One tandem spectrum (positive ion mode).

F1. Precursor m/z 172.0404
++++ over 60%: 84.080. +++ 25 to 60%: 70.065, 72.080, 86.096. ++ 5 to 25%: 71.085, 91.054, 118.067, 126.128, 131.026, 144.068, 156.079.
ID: [M+Na]+ of C5H11NO2S, probably Methionine, CSCCC(N)C(=O)O. Likely class: Carboxylic acids and derivatives. Another ion of the same compound would help confirm this. (p = 0.86). Retention time: 95 s.
Assigned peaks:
70.065 = C4H8N+
71.085 = C5H11+
72.080 = C4H10N+ loss of CHNaO2S
84.080 = C5H10N+ loss of HNaO2S

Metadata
Species: Pseudomonas aeruginosa
Acquired on: timsTOF Pro
Sample metadata: strain: isolate ZG316717; medium: LB medium; time: grown to OD600 about 2; extract: methanol; method: reversed-phase C18 LC-MS, ESI positive, timsTOF Pro; material: bacterial cell pellet
Title: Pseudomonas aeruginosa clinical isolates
Keywords: Pseudomonas aeruginosa
